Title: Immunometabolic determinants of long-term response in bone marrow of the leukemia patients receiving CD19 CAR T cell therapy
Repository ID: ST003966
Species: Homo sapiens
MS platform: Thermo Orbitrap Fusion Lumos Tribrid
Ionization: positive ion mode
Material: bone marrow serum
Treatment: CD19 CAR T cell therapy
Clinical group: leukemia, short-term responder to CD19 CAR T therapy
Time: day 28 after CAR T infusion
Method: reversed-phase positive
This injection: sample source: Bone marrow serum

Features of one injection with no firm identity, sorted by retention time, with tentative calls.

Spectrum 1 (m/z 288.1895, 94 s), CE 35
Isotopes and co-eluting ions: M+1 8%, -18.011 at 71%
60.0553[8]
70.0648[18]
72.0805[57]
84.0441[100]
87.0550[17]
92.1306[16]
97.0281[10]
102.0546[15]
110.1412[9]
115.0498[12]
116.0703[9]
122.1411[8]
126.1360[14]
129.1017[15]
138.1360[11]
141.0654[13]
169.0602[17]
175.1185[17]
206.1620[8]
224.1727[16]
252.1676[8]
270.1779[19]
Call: Precursor loses H2O to 270.1779, CH2O2 + H2O to 224.1727, C6H10O5 to 126.1360. No confident formula. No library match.

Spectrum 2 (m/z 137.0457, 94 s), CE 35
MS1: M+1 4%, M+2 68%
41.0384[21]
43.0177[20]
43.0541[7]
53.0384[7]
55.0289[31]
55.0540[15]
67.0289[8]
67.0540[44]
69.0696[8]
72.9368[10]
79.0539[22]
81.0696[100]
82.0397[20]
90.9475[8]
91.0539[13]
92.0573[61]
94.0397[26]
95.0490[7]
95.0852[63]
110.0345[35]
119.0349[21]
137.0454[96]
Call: Ion C5H5N4O+, likely [M+H]+ of C5H4N4O; structure open. Some main peaks are unassigned, so the spectrum may be mixed.

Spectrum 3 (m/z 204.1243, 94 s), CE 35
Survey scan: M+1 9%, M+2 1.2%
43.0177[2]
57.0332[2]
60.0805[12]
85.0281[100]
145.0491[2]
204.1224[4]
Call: No confident formula. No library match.

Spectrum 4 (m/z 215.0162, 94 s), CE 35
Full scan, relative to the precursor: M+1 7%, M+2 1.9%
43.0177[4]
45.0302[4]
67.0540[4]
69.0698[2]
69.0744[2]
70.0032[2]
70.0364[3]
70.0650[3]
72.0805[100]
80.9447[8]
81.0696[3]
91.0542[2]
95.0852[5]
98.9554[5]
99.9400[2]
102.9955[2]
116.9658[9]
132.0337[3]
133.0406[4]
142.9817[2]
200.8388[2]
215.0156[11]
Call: Composition C6H8NaO7+; not identified further. This ion alone may not settle the call. Some main peaks are unassigned, so the spectrum may be mixed.

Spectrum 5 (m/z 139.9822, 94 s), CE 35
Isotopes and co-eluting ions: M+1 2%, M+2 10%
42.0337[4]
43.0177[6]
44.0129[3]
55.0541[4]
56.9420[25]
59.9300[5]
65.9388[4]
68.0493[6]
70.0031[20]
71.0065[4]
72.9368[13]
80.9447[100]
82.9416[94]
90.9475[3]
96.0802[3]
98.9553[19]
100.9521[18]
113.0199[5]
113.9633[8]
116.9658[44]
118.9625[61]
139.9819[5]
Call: Reads as inorganic or metal-containing ion. Estimated probability 0.80.

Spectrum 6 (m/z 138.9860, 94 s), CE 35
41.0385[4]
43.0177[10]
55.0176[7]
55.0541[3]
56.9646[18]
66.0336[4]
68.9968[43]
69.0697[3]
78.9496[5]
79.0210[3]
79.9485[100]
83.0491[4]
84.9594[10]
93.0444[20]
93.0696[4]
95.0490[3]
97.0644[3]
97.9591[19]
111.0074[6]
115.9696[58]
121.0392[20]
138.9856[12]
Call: Reads as inorganic or metal-containing ion. Estimated probability 0.80. The spectrum may be mixed.

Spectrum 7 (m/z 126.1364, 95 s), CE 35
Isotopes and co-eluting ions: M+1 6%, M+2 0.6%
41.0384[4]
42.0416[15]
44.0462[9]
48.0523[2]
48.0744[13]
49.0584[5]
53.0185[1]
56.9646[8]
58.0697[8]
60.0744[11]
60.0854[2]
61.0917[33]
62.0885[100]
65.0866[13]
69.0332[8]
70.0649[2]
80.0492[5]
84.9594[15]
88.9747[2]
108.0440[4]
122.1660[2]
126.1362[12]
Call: No confident formula. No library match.

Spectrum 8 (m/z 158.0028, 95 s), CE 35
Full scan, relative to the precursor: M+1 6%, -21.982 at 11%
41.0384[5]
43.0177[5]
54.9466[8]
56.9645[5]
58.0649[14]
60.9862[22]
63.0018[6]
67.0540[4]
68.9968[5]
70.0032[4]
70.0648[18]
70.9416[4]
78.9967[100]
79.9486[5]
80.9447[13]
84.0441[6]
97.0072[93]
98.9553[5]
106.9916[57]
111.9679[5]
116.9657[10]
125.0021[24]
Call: No confident formula. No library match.

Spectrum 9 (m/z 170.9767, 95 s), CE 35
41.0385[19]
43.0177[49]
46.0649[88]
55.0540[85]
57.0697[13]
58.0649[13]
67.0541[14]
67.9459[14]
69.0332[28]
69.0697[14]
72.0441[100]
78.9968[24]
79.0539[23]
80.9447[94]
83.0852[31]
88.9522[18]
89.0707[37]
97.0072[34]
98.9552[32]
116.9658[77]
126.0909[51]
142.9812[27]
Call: Reads as inorganic or metal-containing ion. This scan alone may not settle the call. Estimated probability 0.78.

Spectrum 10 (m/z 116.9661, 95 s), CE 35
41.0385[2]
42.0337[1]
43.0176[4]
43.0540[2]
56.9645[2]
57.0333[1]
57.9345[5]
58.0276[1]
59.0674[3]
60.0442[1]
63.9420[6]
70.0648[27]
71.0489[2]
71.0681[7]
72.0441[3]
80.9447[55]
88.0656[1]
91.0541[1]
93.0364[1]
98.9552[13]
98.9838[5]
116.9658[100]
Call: Reads as inorganic or metal-containing ion. Estimated probability 0.80.

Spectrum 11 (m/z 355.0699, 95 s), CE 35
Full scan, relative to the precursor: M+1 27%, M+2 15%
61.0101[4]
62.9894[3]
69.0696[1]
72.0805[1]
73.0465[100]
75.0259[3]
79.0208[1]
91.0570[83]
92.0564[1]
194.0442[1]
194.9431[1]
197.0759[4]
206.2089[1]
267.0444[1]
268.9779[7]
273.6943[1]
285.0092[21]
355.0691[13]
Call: Reads as siloxane background ion. Estimated probability 0.95.

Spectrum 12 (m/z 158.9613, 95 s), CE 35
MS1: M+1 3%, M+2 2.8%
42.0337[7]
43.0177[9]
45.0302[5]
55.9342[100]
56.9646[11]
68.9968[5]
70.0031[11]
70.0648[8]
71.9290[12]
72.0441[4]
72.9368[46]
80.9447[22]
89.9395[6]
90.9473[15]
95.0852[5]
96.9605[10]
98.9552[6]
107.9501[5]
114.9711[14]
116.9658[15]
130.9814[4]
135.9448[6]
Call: Reads as inorganic or metal-containing ion. Estimated probability 0.80.

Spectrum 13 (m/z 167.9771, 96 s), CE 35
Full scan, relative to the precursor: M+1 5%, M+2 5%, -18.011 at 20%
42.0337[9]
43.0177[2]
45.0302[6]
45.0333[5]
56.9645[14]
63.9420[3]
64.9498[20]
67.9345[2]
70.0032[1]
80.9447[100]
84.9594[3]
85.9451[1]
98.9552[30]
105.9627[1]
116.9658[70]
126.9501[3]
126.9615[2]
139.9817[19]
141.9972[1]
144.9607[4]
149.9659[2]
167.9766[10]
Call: Reads as inorganic or metal-containing ion. Estimated probability 0.80.

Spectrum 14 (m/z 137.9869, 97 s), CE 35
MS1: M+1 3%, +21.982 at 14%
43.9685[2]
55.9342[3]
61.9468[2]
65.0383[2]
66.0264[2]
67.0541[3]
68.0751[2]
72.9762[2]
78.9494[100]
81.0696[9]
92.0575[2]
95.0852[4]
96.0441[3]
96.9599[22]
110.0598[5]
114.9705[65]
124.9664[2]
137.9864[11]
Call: Reads as inorganic or metal-containing ion. This scan alone may not settle the call. Estimated probability 0.78.

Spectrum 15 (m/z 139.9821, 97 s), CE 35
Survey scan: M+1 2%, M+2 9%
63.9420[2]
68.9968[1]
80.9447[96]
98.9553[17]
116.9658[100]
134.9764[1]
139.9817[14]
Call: Reads as inorganic or metal-containing ion. Estimated probability 0.80.

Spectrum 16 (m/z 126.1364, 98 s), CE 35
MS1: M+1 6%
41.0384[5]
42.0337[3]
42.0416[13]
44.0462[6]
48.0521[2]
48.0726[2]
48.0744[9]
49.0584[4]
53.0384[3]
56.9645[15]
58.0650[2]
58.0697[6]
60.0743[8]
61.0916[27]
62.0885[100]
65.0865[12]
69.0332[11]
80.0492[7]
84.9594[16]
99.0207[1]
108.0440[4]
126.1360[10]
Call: No confident formula. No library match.

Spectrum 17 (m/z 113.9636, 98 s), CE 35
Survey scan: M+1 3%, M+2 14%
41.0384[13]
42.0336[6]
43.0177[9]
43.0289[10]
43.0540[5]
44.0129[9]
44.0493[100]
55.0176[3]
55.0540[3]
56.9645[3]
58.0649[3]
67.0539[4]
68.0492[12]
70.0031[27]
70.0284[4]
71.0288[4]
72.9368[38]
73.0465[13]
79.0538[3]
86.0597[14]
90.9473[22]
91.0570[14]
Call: No confident formula. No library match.

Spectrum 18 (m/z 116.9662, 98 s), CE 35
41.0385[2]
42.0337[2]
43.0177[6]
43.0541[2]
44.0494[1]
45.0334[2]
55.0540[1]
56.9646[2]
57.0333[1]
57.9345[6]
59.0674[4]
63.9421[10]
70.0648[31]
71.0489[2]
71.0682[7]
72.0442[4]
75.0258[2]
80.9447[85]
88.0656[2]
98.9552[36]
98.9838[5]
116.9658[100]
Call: Reads as inorganic or metal-containing ion. Estimated probability 0.80.

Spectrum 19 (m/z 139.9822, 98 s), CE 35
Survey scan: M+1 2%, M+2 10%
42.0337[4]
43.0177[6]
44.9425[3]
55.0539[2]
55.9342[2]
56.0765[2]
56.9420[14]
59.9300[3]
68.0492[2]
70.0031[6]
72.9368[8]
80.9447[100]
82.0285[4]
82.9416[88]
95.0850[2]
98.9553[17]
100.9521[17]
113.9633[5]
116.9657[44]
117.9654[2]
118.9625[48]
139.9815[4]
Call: Reads as inorganic or metal-containing ion. Estimated probability 0.80.

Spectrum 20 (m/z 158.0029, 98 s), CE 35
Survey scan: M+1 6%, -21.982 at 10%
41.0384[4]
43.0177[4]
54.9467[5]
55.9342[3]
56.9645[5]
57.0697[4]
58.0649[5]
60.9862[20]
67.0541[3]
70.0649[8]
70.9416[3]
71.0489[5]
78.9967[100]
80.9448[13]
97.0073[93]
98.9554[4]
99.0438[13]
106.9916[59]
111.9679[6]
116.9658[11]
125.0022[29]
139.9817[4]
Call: No confident formula. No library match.

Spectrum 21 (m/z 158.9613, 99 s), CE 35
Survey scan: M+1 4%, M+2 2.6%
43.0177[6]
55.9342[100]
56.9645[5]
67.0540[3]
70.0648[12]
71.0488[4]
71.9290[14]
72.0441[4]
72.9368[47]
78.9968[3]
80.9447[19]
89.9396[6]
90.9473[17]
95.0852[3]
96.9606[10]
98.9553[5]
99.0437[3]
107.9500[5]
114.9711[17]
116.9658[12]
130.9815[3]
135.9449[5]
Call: Reads as inorganic or metal-containing ion. Estimated probability 0.80.

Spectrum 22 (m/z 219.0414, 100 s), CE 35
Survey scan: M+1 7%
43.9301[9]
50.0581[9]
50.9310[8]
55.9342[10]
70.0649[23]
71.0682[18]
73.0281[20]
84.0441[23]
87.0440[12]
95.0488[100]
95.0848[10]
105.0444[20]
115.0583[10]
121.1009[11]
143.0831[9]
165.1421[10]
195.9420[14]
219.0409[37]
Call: No confident formula. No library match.
